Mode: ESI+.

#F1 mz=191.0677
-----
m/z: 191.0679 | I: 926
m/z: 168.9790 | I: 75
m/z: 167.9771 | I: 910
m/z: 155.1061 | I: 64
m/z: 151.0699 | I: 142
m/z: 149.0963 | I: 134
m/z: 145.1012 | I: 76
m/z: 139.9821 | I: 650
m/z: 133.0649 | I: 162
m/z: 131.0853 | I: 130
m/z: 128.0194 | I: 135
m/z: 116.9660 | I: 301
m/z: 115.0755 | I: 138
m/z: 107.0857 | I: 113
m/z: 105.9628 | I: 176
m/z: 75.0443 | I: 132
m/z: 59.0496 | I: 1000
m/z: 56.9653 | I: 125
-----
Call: Ion formula probably C9H12NaO3+. Another ion of the same compound would help confirm this. Some main peaks are unassigned, so the spectrum may be mixed. Retention 1.6 min.

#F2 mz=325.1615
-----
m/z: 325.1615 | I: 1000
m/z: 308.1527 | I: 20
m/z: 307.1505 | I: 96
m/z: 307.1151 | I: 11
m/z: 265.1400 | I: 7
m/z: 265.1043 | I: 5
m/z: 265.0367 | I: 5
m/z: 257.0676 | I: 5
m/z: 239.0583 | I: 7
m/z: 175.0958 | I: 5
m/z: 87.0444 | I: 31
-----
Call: C15H26NaO6+; most likely C15H26O6 as [M+Na]+. No structure assigned. Retention 1.6 min.
Peak formulas, by exact mass: 325.1615: C15H26NaO6+ (precursor); 307.1505: C15H24NaO5+; 265.1400: C13H22NaO4+; 265.1043: C12H18NaO5+; 175.0958: C8H15O4+; 87.0444: C4H7O2+

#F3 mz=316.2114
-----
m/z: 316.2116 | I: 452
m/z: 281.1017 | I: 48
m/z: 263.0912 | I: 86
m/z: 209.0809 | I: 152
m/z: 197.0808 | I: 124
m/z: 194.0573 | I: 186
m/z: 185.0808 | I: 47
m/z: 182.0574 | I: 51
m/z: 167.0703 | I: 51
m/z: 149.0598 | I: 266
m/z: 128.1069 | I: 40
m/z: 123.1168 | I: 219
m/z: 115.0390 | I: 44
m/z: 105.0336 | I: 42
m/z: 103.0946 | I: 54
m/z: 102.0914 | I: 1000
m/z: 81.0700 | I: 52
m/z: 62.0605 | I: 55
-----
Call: C16H30NO5+; most likely C16H29NO5 as [M+H]+. No structure assigned. A better scan would help confirm this. Retention 1.7 min.
Structure candidates for C16H29NO5 [M+H]+, most likely first: COC(=O)CCC(=O)OCCN1C(C)(C)CC(O)CC1(C)C (40%); C=C(CC(=O)OC)OOCCN1C(C)(C)CC(O)CC1(C)C (4%); none of these (56%)
Peak formulas, by exact mass: 316.2116: C16H30NO5+ (precursor); 185.0808: C9H13O4+; 167.0703: C9H11O3+; 149.0598: C9H9O2+; 123.1168: C9H15+; 115.0390: C5H7O3+; 105.0336: C7H5O+; 102.0914: C5H12NO+; 81.0700: C6H9+; 62.0605: C2H8NO+

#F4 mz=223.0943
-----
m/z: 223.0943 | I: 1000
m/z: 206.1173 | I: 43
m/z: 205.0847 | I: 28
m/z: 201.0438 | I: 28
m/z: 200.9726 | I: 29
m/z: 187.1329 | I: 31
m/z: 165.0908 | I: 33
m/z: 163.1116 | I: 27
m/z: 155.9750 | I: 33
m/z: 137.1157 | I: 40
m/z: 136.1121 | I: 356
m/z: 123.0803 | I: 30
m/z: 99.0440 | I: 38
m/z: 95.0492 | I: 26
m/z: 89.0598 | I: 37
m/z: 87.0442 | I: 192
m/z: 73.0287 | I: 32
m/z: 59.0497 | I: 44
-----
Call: Composition C10H16NaO4+; not identified further. A better scan would help confirm this. Retention 1.6 min.

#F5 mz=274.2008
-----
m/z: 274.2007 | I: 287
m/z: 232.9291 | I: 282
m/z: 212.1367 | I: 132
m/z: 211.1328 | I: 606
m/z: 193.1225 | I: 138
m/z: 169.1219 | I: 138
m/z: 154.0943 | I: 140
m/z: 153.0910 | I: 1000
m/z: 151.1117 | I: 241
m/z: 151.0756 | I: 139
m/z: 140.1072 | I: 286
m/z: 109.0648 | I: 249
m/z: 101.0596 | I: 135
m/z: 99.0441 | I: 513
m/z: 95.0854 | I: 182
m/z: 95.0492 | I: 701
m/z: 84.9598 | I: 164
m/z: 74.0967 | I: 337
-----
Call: Composition C14H28NO4+; not identified further. A better scan would help confirm this. Retention 1.6 min.
Peak formulas, by exact mass: 274.2007: C14H28NO4+ (precursor); 211.1328: C12H19O3+; 193.1225: C12H17O2+; 169.1219: C10H17O2+; 109.0648: C7H9O+; 101.0596: C5H9O2+; 99.0441: C5H7O2+; 95.0854: C7H11+; 95.0492: C6H7O+

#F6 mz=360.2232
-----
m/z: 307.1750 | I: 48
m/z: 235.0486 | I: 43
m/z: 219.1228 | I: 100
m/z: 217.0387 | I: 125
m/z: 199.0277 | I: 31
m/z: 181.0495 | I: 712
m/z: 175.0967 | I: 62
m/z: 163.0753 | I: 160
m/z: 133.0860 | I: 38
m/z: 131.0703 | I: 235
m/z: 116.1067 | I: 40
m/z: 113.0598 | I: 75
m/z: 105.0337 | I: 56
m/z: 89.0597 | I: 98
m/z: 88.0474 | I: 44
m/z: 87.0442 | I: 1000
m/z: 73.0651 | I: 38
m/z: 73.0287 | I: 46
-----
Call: Ion formula probably C14H34NO9+. Retention 1.6 min.
Peak formulas, by exact mass: 307.1750: C14H27O7+; 181.0495: C9H9O4+; 175.0967: C8H15O4+; 163.0753: C10H11O2+; 131.0703: C6H11O3+; 113.0598: C6H9O2+; 105.0337: C7H5O+; 89.0597: C4H9O2+; 87.0442: C4H7O2+; 73.0287: C3H5O2+

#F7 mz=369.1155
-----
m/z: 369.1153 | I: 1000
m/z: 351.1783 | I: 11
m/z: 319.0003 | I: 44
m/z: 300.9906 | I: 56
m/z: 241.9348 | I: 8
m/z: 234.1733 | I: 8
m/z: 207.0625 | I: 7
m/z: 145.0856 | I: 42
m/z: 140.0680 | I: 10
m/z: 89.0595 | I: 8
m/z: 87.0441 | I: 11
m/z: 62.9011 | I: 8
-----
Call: Ion formula probably C15H22NaO9+. A better scan would help confirm this. Retention 1.6 min.

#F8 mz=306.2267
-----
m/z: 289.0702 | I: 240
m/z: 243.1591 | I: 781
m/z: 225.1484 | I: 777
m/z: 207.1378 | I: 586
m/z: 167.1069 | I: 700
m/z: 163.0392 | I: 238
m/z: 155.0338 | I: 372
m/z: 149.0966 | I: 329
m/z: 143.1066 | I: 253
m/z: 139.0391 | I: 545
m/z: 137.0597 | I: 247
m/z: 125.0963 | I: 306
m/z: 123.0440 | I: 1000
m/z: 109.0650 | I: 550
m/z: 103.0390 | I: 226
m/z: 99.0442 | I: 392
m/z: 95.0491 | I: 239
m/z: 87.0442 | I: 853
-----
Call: C15H32NO5+; most likely C15H28O5 as [M+NH4]+. No structure assigned. Retention 1.6 min.
Peak formulas, by exact mass: 243.1591: C13H23O4+; 225.1484: C13H21O3+; 207.1378: C13H19O2+; 167.1069: C10H15O2+; 149.0966: C10H13O+; 143.1066: C8H15O2+; 139.0391: C7H7O3+; 137.0597: C8H9O2+; 125.0963: C8H13O+; 123.0440: C7H7O2+; 109.0650: C7H9O+; 103.0390: C4H7O3+; 99.0442: C5H7O2+; 95.0491: C6H7O+; 87.0442: C4H7O2+

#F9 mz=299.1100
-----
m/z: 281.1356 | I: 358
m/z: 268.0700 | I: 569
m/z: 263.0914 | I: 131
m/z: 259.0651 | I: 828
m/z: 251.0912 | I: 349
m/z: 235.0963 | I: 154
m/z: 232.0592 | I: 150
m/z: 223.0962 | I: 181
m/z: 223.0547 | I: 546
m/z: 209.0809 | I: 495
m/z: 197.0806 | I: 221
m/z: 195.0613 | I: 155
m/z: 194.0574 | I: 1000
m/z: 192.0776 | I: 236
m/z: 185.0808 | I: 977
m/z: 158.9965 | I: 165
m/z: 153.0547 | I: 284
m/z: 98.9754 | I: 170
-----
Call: Composition C12H20NaO7+; not identified further. Another ion of the same compound would help confirm this. Retention 1.7 min.

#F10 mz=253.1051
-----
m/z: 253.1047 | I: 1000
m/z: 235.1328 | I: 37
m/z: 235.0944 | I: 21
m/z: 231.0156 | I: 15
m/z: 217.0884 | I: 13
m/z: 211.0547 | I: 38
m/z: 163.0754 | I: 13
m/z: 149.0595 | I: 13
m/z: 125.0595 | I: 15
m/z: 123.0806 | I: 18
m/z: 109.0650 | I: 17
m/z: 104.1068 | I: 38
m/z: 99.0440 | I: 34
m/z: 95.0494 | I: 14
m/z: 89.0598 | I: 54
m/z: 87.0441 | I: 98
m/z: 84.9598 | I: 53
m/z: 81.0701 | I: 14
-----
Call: Ion formula probably C11H18NaO5+. A better scan would help confirm this. Retention 1.6 min.
Peak formulas, by exact mass: 253.1047: C11H18NaO5+ (precursor); 235.0944: C11H16NaO4+; 163.0754: C10H11O2+; 149.0595: C9H9O2+; 125.0595: C7H9O2+; 123.0806: C8H11O+; 109.0650: C7H9O+; 99.0440: C5H7O2+; 95.0494: C6H7O+; 89.0598: C4H9O2+; 87.0441: C4H7O2+; 81.0701: C6H9+

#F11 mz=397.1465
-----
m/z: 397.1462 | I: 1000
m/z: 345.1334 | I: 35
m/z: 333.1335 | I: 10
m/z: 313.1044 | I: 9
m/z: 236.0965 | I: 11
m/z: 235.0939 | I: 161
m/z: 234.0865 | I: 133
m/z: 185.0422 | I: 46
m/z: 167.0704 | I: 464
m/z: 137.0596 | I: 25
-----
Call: Tentatively Dihydrosyringin, COc1cc(CCCO)cc(OC)c1OC1OC(CO)C(O)C(O)C1O or a related isomer (C17H26O9, [M+Na]+). Retention 1.7 min.
Structure candidates for C17H26O9 [M+Na]+, most likely first: Dihydrosyringin, COc1cc(CCCO)cc(OC)c1OC1OC(CO)C(O)C(O)C1O (41%); none of these (59%)
Peak formulas, by exact mass: 397.1462: C17H26NaO9+ (precursor); 235.0939: C11H16NaO4+; 234.0865: C11H15NaO4+•; 185.0422: C6H10NaO5+; 167.0704: C9H11O3+; 137.0596: C8H9O2+

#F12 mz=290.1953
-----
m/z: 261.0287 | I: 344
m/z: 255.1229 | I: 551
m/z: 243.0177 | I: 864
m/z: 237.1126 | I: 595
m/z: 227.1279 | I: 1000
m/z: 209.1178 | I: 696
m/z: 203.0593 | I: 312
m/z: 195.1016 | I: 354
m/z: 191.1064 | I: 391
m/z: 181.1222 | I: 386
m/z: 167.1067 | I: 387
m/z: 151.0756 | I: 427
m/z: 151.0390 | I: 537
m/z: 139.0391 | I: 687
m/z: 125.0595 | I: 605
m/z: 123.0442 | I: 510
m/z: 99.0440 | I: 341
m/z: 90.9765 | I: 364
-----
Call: C14H28NO5+; most likely C14H24O5 as [M+NH4]+. No structure assigned. A better scan would help confirm this. Retention 1.6 min.
Peak formulas, by exact mass: 227.1279: C12H19O4+; 209.1178: C12H17O3+; 195.1016: C11H15O3+; 191.1064: C12H15O2+; 181.1222: C11H17O2+; 151.0756: C9H11O2+; 151.0390: C8H7O3+; 139.0391: C7H7O3+; 125.0595: C7H9O2+; 123.0442: C7H7O2+; 99.0440: C5H7O2+

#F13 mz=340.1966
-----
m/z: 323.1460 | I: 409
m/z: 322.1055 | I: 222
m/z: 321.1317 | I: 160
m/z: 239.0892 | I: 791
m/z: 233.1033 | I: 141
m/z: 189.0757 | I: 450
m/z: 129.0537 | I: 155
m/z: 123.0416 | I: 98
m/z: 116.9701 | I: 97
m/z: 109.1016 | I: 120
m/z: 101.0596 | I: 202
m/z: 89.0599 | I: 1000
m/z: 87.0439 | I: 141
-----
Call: Ion formula probably C14H30NO8+. Retention 1.6 min.

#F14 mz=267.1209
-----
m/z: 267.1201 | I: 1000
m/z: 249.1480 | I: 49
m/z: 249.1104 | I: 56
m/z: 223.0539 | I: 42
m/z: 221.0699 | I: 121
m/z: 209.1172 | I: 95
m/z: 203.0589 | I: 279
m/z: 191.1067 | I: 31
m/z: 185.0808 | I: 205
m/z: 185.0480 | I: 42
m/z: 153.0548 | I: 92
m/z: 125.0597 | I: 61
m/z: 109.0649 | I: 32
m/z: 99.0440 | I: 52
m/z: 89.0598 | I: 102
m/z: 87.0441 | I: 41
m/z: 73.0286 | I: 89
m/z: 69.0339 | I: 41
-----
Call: C12H20NaO5+; most likely C12H20O5 as [M+Na]+. No structure assigned. A better scan would help confirm this. Retention 1.6 min.
Peak formulas, by exact mass: 267.1201: C12H20NaO5+ (precursor); 249.1104: C12H18NaO4+; 209.1172: C12H17O3+; 191.1067: C12H15O2+; 185.0808: C9H13O4+; 153.0548: C8H9O3+; 125.0597: C7H9O2+; 109.0649: C7H9O+; 99.0440: C5H7O2+; 89.0598: C4H9O2+; 87.0441: C4H7O2+; 73.0286: C3H5O2+; 69.0339: C4H5O+

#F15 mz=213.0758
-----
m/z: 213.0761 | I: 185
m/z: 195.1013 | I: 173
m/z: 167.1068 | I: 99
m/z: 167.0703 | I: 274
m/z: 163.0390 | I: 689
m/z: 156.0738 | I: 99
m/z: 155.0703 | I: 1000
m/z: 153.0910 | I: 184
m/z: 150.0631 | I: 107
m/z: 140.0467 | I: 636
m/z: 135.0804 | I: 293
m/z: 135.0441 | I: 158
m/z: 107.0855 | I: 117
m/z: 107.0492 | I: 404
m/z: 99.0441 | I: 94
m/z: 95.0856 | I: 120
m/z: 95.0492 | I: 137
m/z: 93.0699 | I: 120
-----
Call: [M+H]+ of C10H12O5; best candidate, uncertain: Danielone, COc1cc(C(=O)CO)cc(OC)c1O. Retention 1.6 min.
Structure candidates for C10H12O5 [M+H]+, most likely first: Danielone, COc1cc(C(=O)CO)cc(OC)c1O (65%); none of these (35%)
Peak formulas, by exact mass: 213.0761: C10H13O5+ (precursor); 167.0703: C9H11O3+; 163.0390: C9H7O3+; 155.0703: C8H11O3+; 140.0467: C7H8O3+•; 135.0804: C9H11O+; 135.0441: C8H7O2+; 107.0855: C8H11+; 107.0492: C7H7O+; 99.0441: C5H7O2+; 95.0856: C7H11+; 95.0492: C6H7O+; 93.0699: C7H9+

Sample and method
Source: Homo sapiens
Acquired on: Q Exactive
Extract: ethanol-water (9:1)
Method: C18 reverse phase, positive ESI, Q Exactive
Material: oral cavity swab
Time: day 0
Tags: SEED, untargeted metabolomics, fecal
